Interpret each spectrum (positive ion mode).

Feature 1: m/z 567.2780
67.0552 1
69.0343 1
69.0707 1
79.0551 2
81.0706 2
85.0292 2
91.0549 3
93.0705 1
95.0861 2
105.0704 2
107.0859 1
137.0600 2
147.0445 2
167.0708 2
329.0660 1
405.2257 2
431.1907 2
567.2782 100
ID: Mass differences fit C6H10O5 to 405.2257. Fragments with one fitting formula: 167.0708 C9H11O3+, 137.0600 C8H9O2+, 107.0859 C8H11+, 105.0704 C8H9+, 95.0861 C7H11+, 93.0705 C7H9+, 91.0549 C7H7+. Commonly read as 91.0549 (benzyl or tropylium), though other structures fit. Energy setting: 27.5.

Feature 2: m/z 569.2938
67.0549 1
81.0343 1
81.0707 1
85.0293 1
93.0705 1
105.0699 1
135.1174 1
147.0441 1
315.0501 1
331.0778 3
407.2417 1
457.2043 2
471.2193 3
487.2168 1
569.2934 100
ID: Ion formula probably C27H46NaO11+. Estimated probability 0.70. Energy setting: 27.5.
Fragment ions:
67.0549 C5H7+
81.0343 C5H5O+
81.0707 C6H9+
85.0293 C4H5O2+
93.0705 C7H9+
105.0699 C8H9+
135.1174 C10H15+
147.0441 C9H7O2+
407.2417 C21H36NaO6+
457.2043 C20H34NaO10+
487.2168 C21H36NaO11+
569.2934 C27H46NaO11+ precursor

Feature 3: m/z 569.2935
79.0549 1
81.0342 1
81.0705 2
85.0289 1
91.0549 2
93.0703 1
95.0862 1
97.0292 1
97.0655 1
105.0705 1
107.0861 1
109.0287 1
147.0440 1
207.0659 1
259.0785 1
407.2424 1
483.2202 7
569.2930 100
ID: Ion formula probably C27H46NaO11+. The call may need more than this one scan. Estimated probability 0.70. Energy setting: 27.5.
Fragment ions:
79.0549 C6H7+
81.0342 C5H5O+
81.0705 C6H9+
85.0289 C4H5O2+
91.0549 C7H7+
93.0703 C7H9+
95.0862 C7H11+
97.0292 C5H5O2+
97.0655 C6H9O+
105.0705 C8H9+
107.0861 C8H11+
109.0287 C6H5O2+
147.0440 C9H7O2+
207.0659 C11H11O4+
259.0785 C9H16NaO7+
483.2202 C22H36NaO10+
569.2930 C27H46NaO11+ precursor

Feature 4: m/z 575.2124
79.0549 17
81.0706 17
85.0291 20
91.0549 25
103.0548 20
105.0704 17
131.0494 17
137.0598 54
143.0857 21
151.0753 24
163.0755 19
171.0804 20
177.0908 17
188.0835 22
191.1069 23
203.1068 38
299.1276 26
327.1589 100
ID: Ion formula probably C29H35O12+. Estimated probability 0.89. Energy setting: 27.5.
Fragment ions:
79.0549 C6H7+
81.0706 C6H9+
85.0291 C4H5O2+
91.0549 C7H7+
103.0548 C8H7+
105.0704 C8H9+
131.0494 C9H7O+
137.0598 C8H9O2+
143.0857 C11H11+
151.0753 C9H11O2+
163.0755 C10H11O2+
171.0804 C12H11O+
177.0908 C11H13O2+
188.0835 C12H12O2+•
191.1069 C12H15O2+
203.1068 C13H15O2+
299.1276 C18H19O4+
327.1589 C20H23O4+

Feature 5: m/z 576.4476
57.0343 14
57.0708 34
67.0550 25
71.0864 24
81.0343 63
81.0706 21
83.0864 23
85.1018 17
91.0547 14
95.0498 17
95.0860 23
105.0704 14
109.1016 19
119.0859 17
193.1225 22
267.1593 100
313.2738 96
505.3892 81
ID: Ion formula probably C31H62NO8+. Energy setting: 27.5.
Fragment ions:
57.0343 C3H5O+
57.0708 C4H9+
67.0550 C5H7+
71.0864 C5H11+
81.0343 C5H5O+
81.0706 C6H9+
83.0864 C6H11+
85.1018 C6H13+
91.0547 C7H7+
95.0498 C6H7O+
95.0860 C7H11+
105.0704 C8H9+
109.1016 C8H13+
119.0859 C9H11+
193.1225 C12H17O2+
267.1593 C15H23O4+
313.2738 C19H37O3+
505.3892 C31H53O5+

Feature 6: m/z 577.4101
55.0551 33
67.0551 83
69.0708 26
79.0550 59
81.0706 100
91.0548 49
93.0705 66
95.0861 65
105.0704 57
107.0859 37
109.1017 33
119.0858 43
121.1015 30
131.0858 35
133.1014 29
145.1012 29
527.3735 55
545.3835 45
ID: C34H57O7+; most likely C34H56O7 as [M+H]+. No structure assigned. Estimated probability 0.76. Energy setting: 27.5.
Fragment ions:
55.0551 C4H7+
67.0551 C5H7+
69.0708 C5H9+
79.0550 C6H7+
81.0706 C6H9+
91.0548 C7H7+
93.0705 C7H9+
95.0861 C7H11+
105.0704 C8H9+
107.0859 C8H11+
109.1017 C8H13+
119.0858 C9H11+
121.1015 C9H13+
131.0858 C10H11+
133.1014 C10H13+
145.1012 C11H13+
527.3735 C33H51O5+
545.3835 C33H53O6+

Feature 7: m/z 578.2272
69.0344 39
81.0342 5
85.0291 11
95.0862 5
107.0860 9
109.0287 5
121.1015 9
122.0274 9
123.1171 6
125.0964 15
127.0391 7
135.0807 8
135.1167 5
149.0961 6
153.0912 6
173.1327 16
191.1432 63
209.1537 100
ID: Fragments with one fitting formula: 173.1327 C13H17+, 153.0912 C9H13O2+, 149.0961 C10H13O+, 135.0807 C9H11O+, 127.0391 C6H7O3+, 125.0964 C8H13O+, 123.1171 C9H15+, 121.1015 C9H13+, 107.0860 C8H11+, 95.0862 C7H11+. Energy setting: 27.5.

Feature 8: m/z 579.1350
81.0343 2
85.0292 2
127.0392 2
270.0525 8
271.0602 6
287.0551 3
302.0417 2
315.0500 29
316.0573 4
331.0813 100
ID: [M+H]+ of C26H26O15; probably tricin 7-(6-malonylglucoside), COc1cc(-c2cc(=O)c3c(O)cc(OC4OC(COC(=O)CC(=O)O)C(O)C(O)C4O)cc3o2)cc(OC)c1O or a near isomer. Likely class: Flavonoids. Estimated probability 0.79. Energy setting: 27.5.
Ranked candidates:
0.19 COc1cc(-c2[o+]c3cc(O)cc(O)c3cc2OC2OC(COC(=O)CC(=O)O)C(O)C(O)C2O)cc(OC)c1O as [M]+
0.10 tricin 7-(6-malonylglucoside), COc1cc(-c2cc(=O)c3c(O)cc(OC4OC(COC(=O)CC(=O)O)C(O)C(O)C4O)cc3o2)cc(OC)c1O as [M+H]+
0.71 not listed
Fragment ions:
271.0602 C15H11O5+
315.0500 C16H11O7+
331.0813 C17H15O7+

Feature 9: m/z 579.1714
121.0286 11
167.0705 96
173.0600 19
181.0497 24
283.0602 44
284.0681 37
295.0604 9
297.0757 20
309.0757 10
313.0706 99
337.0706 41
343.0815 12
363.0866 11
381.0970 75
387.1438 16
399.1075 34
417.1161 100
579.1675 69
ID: Mass differences fit C6H12O6 to 399.1075. Energy setting: 27.5.

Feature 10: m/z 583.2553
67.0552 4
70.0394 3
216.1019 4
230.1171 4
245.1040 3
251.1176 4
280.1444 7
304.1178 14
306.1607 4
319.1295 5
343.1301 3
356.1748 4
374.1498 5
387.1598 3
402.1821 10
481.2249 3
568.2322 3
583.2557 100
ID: Ion formula probably C33H35N4O6+. Estimated probability 0.83. Energy setting: 27.5.
Fragment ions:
67.0552 C5H7+
216.1019 C13H14NO2+
245.1040 C12H13N4O2+
251.1176 C16H15N2O+
280.1444 C17H18N3O+
304.1178 C16H18NO5+
306.1607 C19H20N3O+
319.1295 C16H19N2O5+
343.1301 C18H19N2O5+
356.1748 C20H24N2O4+•
374.1498 C22H20N3O3+
387.1598 C25H23O4+
402.1821 C24H24N3O3+
481.2249 C29H29N4O3+
568.2322 C32H32N4O6+•
583.2557 C33H35N4O6+ precursor

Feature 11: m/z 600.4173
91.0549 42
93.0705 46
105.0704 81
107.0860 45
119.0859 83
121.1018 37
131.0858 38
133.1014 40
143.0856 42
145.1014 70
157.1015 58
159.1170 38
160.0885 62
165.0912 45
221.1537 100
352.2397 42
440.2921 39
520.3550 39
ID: Fragments with one fitting formula: 159.1170 C12H15+, 157.1015 C12H13+, 145.1014 C11H13+, 143.0856 C11H11+, 133.1014 C10H13+, 131.0858 C10H11+, 121.1018 C9H13+, 119.0859 C9H11+, 107.0860 C8H11+, 105.0704 C8H9+, 93.0705 C7H9+, 91.0549 C7H7+. Commonly read as 91.0549 (benzyl or tropylium), though other structures fit. Ranked ion formulas (unconfirmed): C36H59NO4P+ 0.08. Energy setting: 27.5.

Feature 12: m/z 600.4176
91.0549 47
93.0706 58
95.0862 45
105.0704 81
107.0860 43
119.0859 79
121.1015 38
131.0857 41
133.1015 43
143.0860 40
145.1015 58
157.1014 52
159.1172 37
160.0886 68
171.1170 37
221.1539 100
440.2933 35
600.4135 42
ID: Fragments with one fitting formula: 171.1170 C13H15+, 159.1172 C12H15+, 157.1014 C12H13+, 145.1015 C11H13+, 143.0860 C11H11+, 133.1015 C10H13+, 131.0857 C10H11+, 121.1015 C9H13+, 119.0859 C9H11+, 107.0860 C8H11+, 105.0704 C8H9+, 95.0862 C7H11+, 91.0549 C7H7+. Commonly read as 91.0549 (benzyl or tropylium), though other structures fit. Ranked ion formulas (unconfirmed): C36H59NO4P+ 0.12. Energy setting: 27.5.

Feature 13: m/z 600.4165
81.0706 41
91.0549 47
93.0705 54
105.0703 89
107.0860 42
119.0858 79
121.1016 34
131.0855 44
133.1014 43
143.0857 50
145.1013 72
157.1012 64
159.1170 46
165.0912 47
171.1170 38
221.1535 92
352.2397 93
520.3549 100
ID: Fragments with one fitting formula: 171.1170 C13H15+, 159.1170 C12H15+, 157.1012 C12H13+, 145.1013 C11H13+, 143.0857 C11H11+, 133.1014 C10H13+, 131.0855 C10H11+, 121.1016 C9H13+, 119.0858 C9H11+, 107.0860 C8H11+, 105.0703 C8H9+, 93.0705 C7H9+, 91.0549 C7H7+. Commonly read as 91.0549 (benzyl or tropylium), though other structures fit. Energy setting: 27.5.

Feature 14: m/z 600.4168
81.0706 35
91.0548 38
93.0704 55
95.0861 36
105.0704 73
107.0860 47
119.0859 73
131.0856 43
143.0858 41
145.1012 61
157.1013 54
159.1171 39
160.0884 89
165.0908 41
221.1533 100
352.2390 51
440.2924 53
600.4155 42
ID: Fragments with one fitting formula: 159.1171 C12H15+, 157.1013 C12H13+, 145.1012 C11H13+, 143.0858 C11H11+, 131.0856 C10H11+, 119.0859 C9H11+, 107.0860 C8H11+, 105.0704 C8H9+, 95.0861 C7H11+, 93.0704 C7H9+, 91.0548 C7H7+. Commonly read as 91.0548 (benzyl or tropylium), though other structures fit. Energy setting: 27.5.

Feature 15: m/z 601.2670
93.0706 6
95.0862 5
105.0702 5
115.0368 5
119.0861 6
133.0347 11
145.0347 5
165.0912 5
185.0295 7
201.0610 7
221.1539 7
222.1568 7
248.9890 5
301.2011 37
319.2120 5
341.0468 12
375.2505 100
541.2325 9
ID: Fragments with one fitting formula: 119.0861 C9H11+, 105.0702 C8H9+. Energy setting: 27.5.

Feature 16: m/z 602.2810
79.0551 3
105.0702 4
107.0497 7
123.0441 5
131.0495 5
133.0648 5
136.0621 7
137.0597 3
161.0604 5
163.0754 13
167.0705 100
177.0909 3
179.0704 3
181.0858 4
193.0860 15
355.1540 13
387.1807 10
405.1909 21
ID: [M+NH4]+ of C28H40O13; a weak lead is COc1cc(CC(CO)C(COC2OC(CO)C(O)C(O)C2O)Cc2cc(OC)c(O)c(OC)c2)cc(OC)c1O or something close to it. Likely class: Lignan glycosides. Estimated probability 0.51. Energy setting: 27.5.
Ranked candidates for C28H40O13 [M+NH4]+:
0.23 COc1cc(CC(CO)C(COC2OC(CO)C(O)C(O)C2O)Cc2cc(OC)c(O)c(OC)c2)cc(OC)c1O
0.04 COCC(Cc1cc(OC)c(O)c(OC)c1)C(COC1OC(CO)C(O)C(O)C1O)Cc1cc(O)c(O)c(OC)c1
0.03 COc1cc(CC(CO)C(CO)Cc2cc(OC)c(OC3OC(CO)C(O)C(O)C3O)c(OC)c2)cc(OC)c1O
0.70 not listed
Fragment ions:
105.0702 C8H9+
107.0497 C7H7O+
123.0441 C7H7O2+
131.0495 C9H7O+
133.0648 C9H9O+
161.0604 C10H9O2+
163.0754 C10H11O2+
167.0705 C9H11O3+
181.0858 C10H13O3+
193.0860 C11H13O3+
405.1909 C22H29O7+

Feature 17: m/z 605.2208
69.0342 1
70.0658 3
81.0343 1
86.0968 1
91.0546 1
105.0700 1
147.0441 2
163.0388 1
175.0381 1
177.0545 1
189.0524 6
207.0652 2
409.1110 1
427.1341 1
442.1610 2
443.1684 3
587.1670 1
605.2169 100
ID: Mass differences fit C6H10O5 to 443.1684. Fragments with one fitting formula: 105.0700 C8H9+, 91.0546 C7H7+, 86.0968 C5H12N+, 70.0658 C4H8N+. Commonly read as 91.0546 (benzyl or tropylium), 86.0968 (leucine or isoleucine immonium), 70.0658 (proline immonium), though other structures fit. Energy setting: 27.5.

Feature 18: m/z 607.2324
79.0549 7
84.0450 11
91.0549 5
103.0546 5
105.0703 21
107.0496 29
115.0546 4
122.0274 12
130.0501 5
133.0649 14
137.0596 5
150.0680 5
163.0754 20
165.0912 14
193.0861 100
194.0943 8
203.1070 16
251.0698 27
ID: Fragments with one fitting formula: 107.0496 C7H7O+, 105.0703 C8H9+, 84.0450 C4H6NO+. Ranked ion formulas (unconfirmed): C29H39N2O10S+ 0.31. Energy setting: 27.5.

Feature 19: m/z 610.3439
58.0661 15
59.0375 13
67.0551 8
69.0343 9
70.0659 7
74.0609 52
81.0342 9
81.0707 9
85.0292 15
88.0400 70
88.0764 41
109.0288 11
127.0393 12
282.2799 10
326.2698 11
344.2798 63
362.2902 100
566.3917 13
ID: Ion formula probably C28H52NO13+. Estimated probability 0.68. Energy setting: 27.5.
Fragment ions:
58.0661 C3H8N+
67.0551 C5H7+
69.0343 C4H5O+
70.0659 C4H8N+
74.0609 C3H8NO+
81.0342 C5H5O+
81.0707 C6H9+
85.0292 C4H5O2+
88.0400 C3H6NO2+
88.0764 C4H10NO+
109.0288 C6H5O2+
127.0393 C6H7O3+
282.2799 C18H36NO+
326.2698 C19H36NO3+
344.2798 C19H38NO4+
362.2902 C19H40NO5+

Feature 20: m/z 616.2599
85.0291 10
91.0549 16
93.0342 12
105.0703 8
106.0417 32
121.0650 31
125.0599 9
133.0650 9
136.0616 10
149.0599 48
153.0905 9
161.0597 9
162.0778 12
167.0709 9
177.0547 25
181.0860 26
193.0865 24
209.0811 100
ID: [M+NH4]+ of C28H38O14; a weak lead is COc1cc(C=CCO)cc(OC)c1OC(CO)C(O)c1cc(OC)c(OC2OC(CO)C(O)C(O)C2O)c(OC)c1 or something close to it. Estimated probability 0.51. Energy setting: 27.5.
Fragment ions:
85.0291 C4H5O2+
91.0549 C7H7+
93.0342 C6H5O+
105.0703 C8H9+
106.0417 C7H6O+•
121.0650 C8H9O+
125.0599 C7H9O2+
133.0650 C9H9O+
149.0599 C9H9O2+
153.0905 C9H13O2+
161.0597 C10H9O2+
167.0709 C9H11O3+
177.0547 C10H9O3+
181.0860 C10H13O3+
193.0865 C11H13O3+
209.0811 C11H13O4+

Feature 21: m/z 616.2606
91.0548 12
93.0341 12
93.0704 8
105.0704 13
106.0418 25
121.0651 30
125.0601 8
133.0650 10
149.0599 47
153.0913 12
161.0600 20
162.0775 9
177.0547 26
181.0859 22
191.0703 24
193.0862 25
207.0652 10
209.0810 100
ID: [M+NH4]+ of C28H38O14; a weak lead is COc1cc(C=CCO)cc(OC)c1OC(CO)C(O)c1cc(OC)c(OC2OC(CO)C(O)C(O)C2O)c(OC)c1 or something close to it. Estimated probability 0.52. Energy setting: 27.5.
Fragment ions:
91.0548 C7H7+
93.0341 C6H5O+
93.0704 C7H9+
105.0704 C8H9+
106.0418 C7H6O+•
121.0651 C8H9O+
125.0601 C7H9O2+
133.0650 C9H9O+
149.0599 C9H9O2+
153.0913 C9H13O2+
161.0600 C10H9O2+
177.0547 C10H9O3+
181.0859 C10H13O3+
191.0703 C11H11O3+
193.0862 C11H13O3+
207.0652 C11H11O4+
209.0810 C11H13O4+

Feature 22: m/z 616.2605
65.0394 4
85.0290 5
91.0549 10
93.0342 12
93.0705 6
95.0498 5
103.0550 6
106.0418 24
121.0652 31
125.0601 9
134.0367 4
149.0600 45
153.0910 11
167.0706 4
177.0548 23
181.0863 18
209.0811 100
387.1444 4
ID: [M+NH4]+ of C28H38O14; a weak lead is COc1cc(C=CCO)cc(OC)c1OC(CO)C(O)c1cc(OC)c(OC2OC(CO)C(O)C(O)C2O)c(OC)c1 or something close to it. Estimated probability 0.51. Energy setting: 27.5.
Fragment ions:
65.0394 C5H5+
85.0290 C4H5O2+
91.0549 C7H7+
93.0342 C6H5O+
93.0705 C7H9+
95.0498 C6H7O+
103.0550 C8H7+
106.0418 C7H6O+•
121.0652 C8H9O+
125.0601 C7H9O2+
149.0600 C9H9O2+
153.0910 C9H13O2+
177.0548 C10H9O3+
181.0863 C10H13O3+
209.0811 C11H13O4+

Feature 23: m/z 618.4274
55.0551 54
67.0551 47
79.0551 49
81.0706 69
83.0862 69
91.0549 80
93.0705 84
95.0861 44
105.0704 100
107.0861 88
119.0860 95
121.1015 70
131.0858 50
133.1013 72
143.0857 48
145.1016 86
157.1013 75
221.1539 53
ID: Fragments with one fitting formula: 157.1013 C12H13+, 145.1016 C11H13+, 143.0857 C11H11+, 133.1013 C10H13+, 131.0858 C10H11+, 121.1015 C9H13+, 119.0860 C9H11+, 107.0861 C8H11+, 105.0704 C8H9+, 95.0861 C7H11+, 93.0705 C7H9+. Energy setting: 27.5.

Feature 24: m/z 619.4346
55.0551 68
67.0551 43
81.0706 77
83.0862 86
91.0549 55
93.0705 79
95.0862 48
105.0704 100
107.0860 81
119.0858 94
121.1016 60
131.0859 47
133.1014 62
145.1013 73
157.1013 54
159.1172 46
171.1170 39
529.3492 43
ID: Fragments with one fitting formula: 171.1170 C13H15+, 159.1172 C12H15+, 157.1013 C12H13+, 145.1013 C11H13+, 133.1014 C10H13+, 131.0859 C10H11+, 121.1016 C9H13+, 119.0858 C9H11+, 107.0860 C8H11+, 105.0704 C8H9+, 95.0862 C7H11+, 93.0705 C7H9+, 91.0549 C7H7+. Commonly read as 91.0549 (benzyl or tropylium), though other structures fit. Energy setting: 27.5.

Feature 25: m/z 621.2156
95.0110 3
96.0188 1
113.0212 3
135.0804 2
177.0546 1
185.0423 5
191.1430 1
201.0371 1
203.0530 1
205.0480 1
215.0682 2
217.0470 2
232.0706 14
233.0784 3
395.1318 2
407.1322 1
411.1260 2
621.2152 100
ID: [M+Na]+ of C28H38O14; a weak lead is COc1cc(C(O)C(COC2OC(CO)C(O)C(O)C2O)Oc2c(OC)cc(C=CCO)cc2OC)cc(OC)c1O or something close to it. Estimated probability 0.52. Energy setting: 27.5.
Ranked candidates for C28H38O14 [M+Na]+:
0.12 COc1cc(C(O)C(COC2OC(CO)C(O)C(O)C2O)Oc2c(OC)cc(C=CCO)cc2OC)cc(OC)c1O
0.04 COc1cc(C(O)C(COC2C(O)OC(CO)C(O)C2O)Oc2c(OC)cc(C=CCO)cc2OC)cc(OC)c1O
0.04 COc1cc(C(OC2OC(CO)C(O)C(O)C2O)C(CO)Oc2c(OC)cc(C=CCO)cc2OC)cc(OC)c1O
0.80 not listed
Fragment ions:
95.0110 C3H4NaO2+
113.0212 C3H6NaO3+
135.0804 C9H11O+
177.0546 C10H9O3+
185.0423 C6H10NaO5+
191.1430 C13H19O+
201.0371 C6H10NaO6+
203.0530 C6H12NaO6+
205.0480 C9H10NaO4+
215.0682 C11H12NaO3+
217.0470 C10H10NaO4+
232.0706 C11H13NaO4+•
233.0784 C11H14NaO4+
395.1318 C17H24NaO9+
407.1322 C18H24NaO9+
411.1260 C17H24NaO10+
621.2152 C28H38NaO14+ precursor

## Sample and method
Species named by the depositors: Phyllostachys edulis
MS platform: Q Exactive
Study: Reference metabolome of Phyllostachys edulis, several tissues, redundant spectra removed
